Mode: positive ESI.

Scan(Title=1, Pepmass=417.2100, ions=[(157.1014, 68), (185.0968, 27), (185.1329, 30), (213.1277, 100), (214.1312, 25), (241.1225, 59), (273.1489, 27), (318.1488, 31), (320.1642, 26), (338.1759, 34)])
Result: Likely calcium adduct ion: CaC18H37N2O4S+. Confidence 0.62. Elutes at 530 s.

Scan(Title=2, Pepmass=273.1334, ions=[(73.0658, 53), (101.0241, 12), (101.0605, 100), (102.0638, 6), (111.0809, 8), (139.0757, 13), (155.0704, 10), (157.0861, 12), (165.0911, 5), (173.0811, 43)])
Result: Tentative composition C13H21O6+. This ion alone may not settle the call. Confidence 0.89. Elutes at 524 s.
Peak formulas, by exact mass: 73.0658 C4H9O+; 101.0241 C4H5O3+; 101.0605 C5H9O2+; 111.0809 C7H11O+; 139.0757 C8H11O2+; 155.0704 C8H11O3+; 157.0861 C8H13O3+; 165.0911 C10H13O2+; 173.0811 C8H13O4+

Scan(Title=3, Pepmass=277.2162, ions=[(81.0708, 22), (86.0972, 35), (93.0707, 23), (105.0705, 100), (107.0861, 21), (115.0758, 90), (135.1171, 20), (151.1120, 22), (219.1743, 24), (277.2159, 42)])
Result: By mass alone: 135.1171 C10H15+, 115.0758 C6H11O2+, 107.0861 C8H11+, 105.0705 C8H9+, 93.0707 C7H9+, 86.0972 C5H12N+, 81.0708 C6H9+. Elutes at 532 s.

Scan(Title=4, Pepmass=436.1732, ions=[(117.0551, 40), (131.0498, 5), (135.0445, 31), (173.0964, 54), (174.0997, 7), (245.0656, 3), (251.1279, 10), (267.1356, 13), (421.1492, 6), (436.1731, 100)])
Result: By mass alone: 117.0551 C5H9O3+. Ranked ion formulas (unconfirmed): C20H26N3O8+ (97% of fragment height). Elutes at 522 s.

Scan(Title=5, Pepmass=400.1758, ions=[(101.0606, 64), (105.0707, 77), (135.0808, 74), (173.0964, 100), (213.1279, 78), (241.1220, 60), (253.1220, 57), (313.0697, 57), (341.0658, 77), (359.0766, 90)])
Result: By mass alone: 105.0707 C8H9+, 101.0606 C5H9O2+. Elutes at 513 s.

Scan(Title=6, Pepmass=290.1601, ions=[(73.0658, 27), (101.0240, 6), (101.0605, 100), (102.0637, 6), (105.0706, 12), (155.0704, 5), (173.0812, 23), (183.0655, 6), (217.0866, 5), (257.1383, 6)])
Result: C13H24NO6+; most likely C13H20O6 as [M+NH4]+. No structure assigned. Confidence 0.84. Elutes at 515 s.
Peak formulas, by exact mass: 73.0658 C4H9O+; 101.0240 C4H5O3+; 101.0605 C5H9O2+; 105.0706 C8H9+; 155.0704 C8H11O3+; 173.0812 C8H13O4+

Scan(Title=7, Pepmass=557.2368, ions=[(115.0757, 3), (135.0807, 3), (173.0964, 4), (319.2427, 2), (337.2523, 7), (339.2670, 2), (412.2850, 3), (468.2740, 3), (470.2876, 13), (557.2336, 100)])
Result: Unknown. Elutes at 511 s.

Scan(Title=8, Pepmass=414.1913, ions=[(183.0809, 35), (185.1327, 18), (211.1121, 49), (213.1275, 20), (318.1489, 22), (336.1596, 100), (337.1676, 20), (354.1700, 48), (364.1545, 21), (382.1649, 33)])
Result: C23H28NO6+; most likely C23H27NO6 as [M+H]+. No structure assigned. Confidence 0.89. Elutes at 535 s.
Peak formulas, by exact mass: 183.0809 C13H11O+; 185.1327 C14H17+; 211.1121 C15H15O+; 213.1275 C15H17O+; 318.1489 C21H20NO2+; 336.1596 C21H22NO3+; 337.1676 C21H23NO3+•; 354.1700 C21H24NO4+; 364.1545 C22H22NO4+; 382.1649 C22H24NO5+

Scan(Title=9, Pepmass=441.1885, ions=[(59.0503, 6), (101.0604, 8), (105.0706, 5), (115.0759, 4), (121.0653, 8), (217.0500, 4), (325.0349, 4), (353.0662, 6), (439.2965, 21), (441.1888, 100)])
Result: By mass alone: 115.0759 C6H11O2+, 105.0706 C8H9+, 101.0604 C5H9O2+. Elutes at 521 s.

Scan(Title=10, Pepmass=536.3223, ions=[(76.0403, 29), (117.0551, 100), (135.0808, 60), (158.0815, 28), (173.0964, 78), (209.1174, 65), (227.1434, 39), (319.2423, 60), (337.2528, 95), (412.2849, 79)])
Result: Tentative composition C29H46NO8+. Confidence 0.51. Elutes at 516 s.
Peak formulas, by exact mass: 76.0403 C2H6NO2+; 117.0551 C5H9O3+; 158.0815 C7H12NO3+; 173.0964 C12H13O+; 209.1174 C12H17O3+; 227.1434 C16H19O+; 337.2528 C24H33O+; 412.2849 C26H38NO3+

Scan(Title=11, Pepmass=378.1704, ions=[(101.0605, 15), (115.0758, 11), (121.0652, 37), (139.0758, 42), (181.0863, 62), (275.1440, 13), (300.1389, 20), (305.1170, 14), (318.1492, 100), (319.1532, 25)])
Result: Tentative composition C23H24NO4+. This ion alone may not settle the call. Confidence 0.77. Elutes at 511 s.
Peak formulas, by exact mass: 101.0605 C5H9O2+; 115.0758 C6H11O2+; 139.0758 C8H11O2+; 181.0863 C10H13O3+; 275.1440 C20H19O+; 300.1389 C21H18NO+; 305.1170 C20H17O3+; 318.1492 C21H20NO2+

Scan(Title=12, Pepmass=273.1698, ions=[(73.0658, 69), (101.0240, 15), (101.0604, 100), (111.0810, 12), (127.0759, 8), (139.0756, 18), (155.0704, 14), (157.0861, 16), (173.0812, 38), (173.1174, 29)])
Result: Tentative composition C14H25O5+. This ion alone may not settle the call. Confidence 0.77. Elutes at 513 s.
Peak formulas, by exact mass: 73.0658 C4H9O+; 101.0240 C4H5O3+; 101.0604 C5H9O2+; 111.0810 C7H11O+; 127.0759 C7H11O2+; 139.0756 C8H11O2+; 155.0704 C8H11O3+; 157.0861 C8H13O3+; 173.0812 C8H13O4+; 173.1174 C9H17O3+

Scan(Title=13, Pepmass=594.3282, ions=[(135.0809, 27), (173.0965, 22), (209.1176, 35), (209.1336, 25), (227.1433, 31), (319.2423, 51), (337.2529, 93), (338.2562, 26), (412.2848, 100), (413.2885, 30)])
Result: Ranked ion formulas (unconfirmed): C31H48NO10+ (91% of fragment height). Assuming C31H48NO10+: main product ions: 412.2848 C26H38NO3+, 337.2529 C24H33O+, 319.2423 C24H31+, 227.1433 C16H19O+, 209.1336 C16H17+, 209.1176 C12H17O3+, 173.0965 C12H13O+. Elutes at 513 s.

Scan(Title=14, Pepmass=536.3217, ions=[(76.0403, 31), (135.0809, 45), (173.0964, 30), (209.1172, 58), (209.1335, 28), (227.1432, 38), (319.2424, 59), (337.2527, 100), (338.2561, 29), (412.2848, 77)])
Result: Tentative composition C29H46NO8+. Confidence 0.51. Elutes at 527 s.
Peak formulas, by exact mass: 76.0403 C2H6NO2+; 173.0964 C12H13O+; 209.1172 C12H17O3+; 209.1335 C16H17+; 227.1432 C16H19O+; 337.2527 C24H33O+; 412.2848 C26H38NO3+

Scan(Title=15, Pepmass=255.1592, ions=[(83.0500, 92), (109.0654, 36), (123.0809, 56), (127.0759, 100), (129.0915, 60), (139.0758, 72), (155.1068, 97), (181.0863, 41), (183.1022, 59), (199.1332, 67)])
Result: Tentative composition C14H23O4+. Confidence 0.82. Elutes at 516 s.
Peak formulas, by exact mass: 83.0500 C5H7O+; 109.0654 C7H9O+; 123.0809 C8H11O+; 127.0759 C7H11O2+; 129.0915 C7H13O2+; 139.0758 C8H11O2+; 155.1068 C9H15O2+; 181.0863 C10H13O3+; 183.1022 C10H15O3+; 199.1332 C11H19O3+

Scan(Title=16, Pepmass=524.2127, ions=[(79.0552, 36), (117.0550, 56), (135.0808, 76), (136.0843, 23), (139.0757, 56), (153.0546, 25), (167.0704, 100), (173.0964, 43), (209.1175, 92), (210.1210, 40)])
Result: By mass alone: 117.0550 C5H9O3+, 79.0552 C6H7+. Elutes at 532 s.

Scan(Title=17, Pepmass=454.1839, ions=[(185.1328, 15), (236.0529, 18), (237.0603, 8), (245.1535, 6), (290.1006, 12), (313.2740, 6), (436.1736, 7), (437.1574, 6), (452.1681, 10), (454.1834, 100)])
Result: Mass differences fit NH3 to 437.1574, H2O to 436.1736. Ranked ion formulas (unconfirmed): C23H29NNaO7+ (88% of fragment height); C20H28N3O9+ (95% of fragment height). If right, neutral C23H29NO7, [M+Na]+. Assuming C23H29NNaO7+: peaks explained: 437.1574 C23H26NaO7+, 436.1736 C23H27NNaO6+, 290.1006 C13H17NNaO5+, 245.1535 C16H21O2+, 236.0529 C9H11NNaO5+, 185.1328 C14H17+. Elutes at 523 s.

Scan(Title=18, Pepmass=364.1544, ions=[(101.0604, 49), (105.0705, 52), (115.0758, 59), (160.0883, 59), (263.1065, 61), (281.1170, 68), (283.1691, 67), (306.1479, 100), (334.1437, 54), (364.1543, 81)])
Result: The ion is C22H22NO4+. Confidence 0.96. Elutes at 533 s.
Peak formulas, by exact mass: 101.0604 C5H9O2+; 105.0705 C8H9+; 115.0758 C6H11O2+; 160.0883 C11H12O+•; 263.1065 C18H15O2+; 281.1170 C18H17O3+; 334.1437 C21H20NO3+; 364.1543 precursor

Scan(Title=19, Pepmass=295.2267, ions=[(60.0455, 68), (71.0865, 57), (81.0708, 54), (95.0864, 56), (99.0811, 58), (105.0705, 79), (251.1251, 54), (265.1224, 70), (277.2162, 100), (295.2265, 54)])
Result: C18H31O3+; most likely C18H30O3 as [M+H]+. No structure assigned. Confidence 0.84. Elutes at 531 s.
Peak formulas, by exact mass: 71.0865 C5H11+; 81.0708 C6H9+; 95.0864 C7H11+; 99.0811 C6H11O+; 105.0705 C8H9+; 277.2162 C18H29O2+; 295.2265 precursor

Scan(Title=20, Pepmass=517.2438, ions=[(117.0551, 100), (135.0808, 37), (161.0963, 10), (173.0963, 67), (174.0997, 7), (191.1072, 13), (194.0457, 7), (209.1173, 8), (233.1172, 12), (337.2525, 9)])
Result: By mass alone: 117.0551 C5H9O3+. Elutes at 515 s.

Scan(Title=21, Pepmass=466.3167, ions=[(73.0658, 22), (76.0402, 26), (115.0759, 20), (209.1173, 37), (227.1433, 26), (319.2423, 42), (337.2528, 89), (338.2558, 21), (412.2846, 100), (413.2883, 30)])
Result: Likely glycocholic acid, CC(CCC(=O)NCC(=O)O)C1CCC2C3C(O)CC4CC(O)CCC4(C)C3CC(O)C12C (C26H43NO6, [M+H]+). Confidence 0.81. Elutes at 510 s.
Possible structures for C26H43NO6 [M+H]+ (probability): glycocholic acid, CC(CCC(=O)NCC(=O)O)C1CCC2C3C(O)CC4CC(O)CCC4(C)C3CC(O)C12C: 81%; none of these: 19%
Peak formulas, by exact mass: 73.0658 C4H9O+; 76.0402 C2H6NO2+; 115.0759 C6H11O2+; 209.1173 C12H17O3+; 227.1433 C16H19O+; 319.2423 C24H31+; 337.2528 C24H33O+; 412.2846 C26H38NO3+

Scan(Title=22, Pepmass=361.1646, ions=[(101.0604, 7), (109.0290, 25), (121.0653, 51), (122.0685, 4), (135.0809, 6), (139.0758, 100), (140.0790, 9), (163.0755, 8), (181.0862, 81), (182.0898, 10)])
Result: Tentative composition C20H25O6+. Confidence 0.65. Elutes at 514 s.
Peak formulas, by exact mass: 101.0604 C5H9O2+; 109.0290 C6H5O2+; 139.0758 C8H11O2+; 163.0755 C10H11O2+; 181.0862 C10H13O3+

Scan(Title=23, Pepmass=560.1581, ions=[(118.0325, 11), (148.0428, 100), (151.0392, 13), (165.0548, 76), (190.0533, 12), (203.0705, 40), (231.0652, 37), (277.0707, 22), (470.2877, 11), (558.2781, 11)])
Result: Ranked ion formulas (unconfirmed): C27H30NO10S+ (85% of fragment height). Assuming C27H30NO10S+: peaks explained: 277.0707 C14H13O6+, 231.0652 C13H11O4+, 203.0705 C12H11O3+, 190.0533 C7H12NO3S+, 165.0548 C9H9O3+, 151.0392 C8H7O3+, 148.0428 C5H10NO2S+, 118.0325 C4H8NOS+. Elutes at 529 s.

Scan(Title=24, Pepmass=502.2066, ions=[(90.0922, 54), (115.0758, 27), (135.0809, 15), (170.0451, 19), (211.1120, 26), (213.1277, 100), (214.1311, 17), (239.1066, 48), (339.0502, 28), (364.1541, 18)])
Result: Tentative composition C26H32NO9+. Confidence 0.56. Elutes at 545 s.
Peak formulas, by exact mass: 90.0922 C4H12NO+; 115.0758 C6H11O2+; 170.0451 C7H8NO4+; 211.1120 C15H15O+; 213.1277 C15H17O+; 239.1066 C16H15O2+; 364.1541 C22H22NO4+

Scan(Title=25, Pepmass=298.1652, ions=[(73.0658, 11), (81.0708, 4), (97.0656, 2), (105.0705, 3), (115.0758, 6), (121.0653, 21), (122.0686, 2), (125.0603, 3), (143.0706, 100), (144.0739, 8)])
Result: C15H24NO5+; most likely C15H20O5 as [M+NH4]+. No structure assigned. Confidence 0.86. Elutes at 515 s.
Peak formulas, by exact mass: 73.0658 C4H9O+; 81.0708 C6H9+; 115.0758 C6H11O2+; 143.0706 C7H11O3+

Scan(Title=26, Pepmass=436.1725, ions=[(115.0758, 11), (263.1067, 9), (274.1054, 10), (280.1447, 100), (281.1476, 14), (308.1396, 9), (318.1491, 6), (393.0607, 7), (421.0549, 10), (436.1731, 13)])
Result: By mass alone: 115.0758 C6H11O2+. Ranked ion formulas (unconfirmed): C23H27NNaO6+ (79% of fragment height). Elutes at 530 s.

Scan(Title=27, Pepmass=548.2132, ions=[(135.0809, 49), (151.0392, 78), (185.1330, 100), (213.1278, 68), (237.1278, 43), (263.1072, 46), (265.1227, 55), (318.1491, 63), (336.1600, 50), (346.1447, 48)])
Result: C27H34NO11+; most likely C27H33NO11 as [M+H]+. No structure assigned. Confidence 0.88. Elutes at 518 s.
Peak formulas, by exact mass: 151.0392 C8H7O3+; 185.1330 C14H17+; 213.1278 C15H17O+; 237.1278 C17H17O+; 263.1072 C18H15O2+; 265.1227 C18H17O2+; 318.1491 C21H20NO2+; 336.1600 C21H22NO3+

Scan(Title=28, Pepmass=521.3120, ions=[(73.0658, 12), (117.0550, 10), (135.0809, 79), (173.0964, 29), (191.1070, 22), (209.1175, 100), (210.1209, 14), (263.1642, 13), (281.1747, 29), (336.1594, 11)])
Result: C29H45O8+; most likely C29H44O8 as [M+H]+. No structure assigned. Confidence 0.85. Elutes at 516 s.
Peak formulas, by exact mass: 73.0658 C4H9O+; 117.0550 C5H9O3+; 173.0964 C12H13O+; 191.1070 C12H15O2+; 209.1175 C12H17O3+; 263.1642 C16H23O3+; 281.1747 C16H25O4+; 336.1594 C18H24O6+•

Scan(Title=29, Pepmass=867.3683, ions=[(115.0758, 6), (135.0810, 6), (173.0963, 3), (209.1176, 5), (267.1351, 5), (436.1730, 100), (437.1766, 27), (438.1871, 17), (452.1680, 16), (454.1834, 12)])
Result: By mass alone: 115.0758 C6H11O2+. Elutes at 523 s.

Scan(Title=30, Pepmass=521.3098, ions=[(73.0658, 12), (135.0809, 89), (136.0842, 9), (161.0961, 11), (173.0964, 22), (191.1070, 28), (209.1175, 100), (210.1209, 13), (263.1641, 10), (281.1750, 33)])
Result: Tentative composition C29H45O8+. Confidence 0.90. Elutes at 538 s.
Peak formulas, by exact mass: 73.0658 C4H9O+; 161.0961 C11H13O+; 173.0964 C12H13O+; 191.1070 C12H15O2+; 209.1175 C12H17O3+; 263.1641 C16H23O3+; 281.1750 C16H25O4+

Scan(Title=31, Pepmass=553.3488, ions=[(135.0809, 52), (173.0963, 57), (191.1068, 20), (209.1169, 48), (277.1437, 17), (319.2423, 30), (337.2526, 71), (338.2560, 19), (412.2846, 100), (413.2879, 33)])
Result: Tentative composition C29H49N2O8+. This ion alone may not settle the call. Confidence 0.68. Elutes at 533 s.
Peak formulas, by exact mass: 173.0963 C12H13O+; 191.1068 C12H15O2+; 209.1169 C12H17O3+; 277.1437 C16H21O4+; 412.2846 C26H38NO3+

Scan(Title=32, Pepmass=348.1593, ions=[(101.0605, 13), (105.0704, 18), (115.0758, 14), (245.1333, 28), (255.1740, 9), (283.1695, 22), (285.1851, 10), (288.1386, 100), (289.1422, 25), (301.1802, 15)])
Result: Tentative composition C22H22NO3+. Confidence 0.77. Elutes at 544 s.
Peak formulas, by exact mass: 101.0605 C5H9O2+; 105.0704 C8H9+; 115.0758 C6H11O2+; 245.1333 C19H17+; 288.1386 C20H18NO+

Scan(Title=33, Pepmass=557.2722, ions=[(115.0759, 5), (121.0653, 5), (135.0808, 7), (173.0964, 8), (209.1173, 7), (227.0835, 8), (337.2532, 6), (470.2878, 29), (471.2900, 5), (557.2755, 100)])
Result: By mass alone: 115.0759 C6H11O2+. Ranked ion formulas (unconfirmed): C29H42NaO9+ (87% of fragment height). Elutes at 521 s.

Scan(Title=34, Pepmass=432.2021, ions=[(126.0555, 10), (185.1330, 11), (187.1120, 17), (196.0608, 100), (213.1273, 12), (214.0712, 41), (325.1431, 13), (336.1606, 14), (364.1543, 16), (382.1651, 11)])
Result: Likely calcium adduct ion: CaC17H34N3O7+. Confidence 0.56. Elutes at 518 s.

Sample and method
Organism or sample type: Fusarium fujikuroi
Mass spectrometer: Q Exactive
Study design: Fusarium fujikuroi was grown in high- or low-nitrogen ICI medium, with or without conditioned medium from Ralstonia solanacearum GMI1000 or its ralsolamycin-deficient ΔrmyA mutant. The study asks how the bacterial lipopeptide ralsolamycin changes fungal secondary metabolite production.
Medium: low-nitrogen ICI medium (6 mM NH4NO3)
Treatment: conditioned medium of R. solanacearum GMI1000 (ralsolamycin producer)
Material: culture extract
Data set: Fusarium
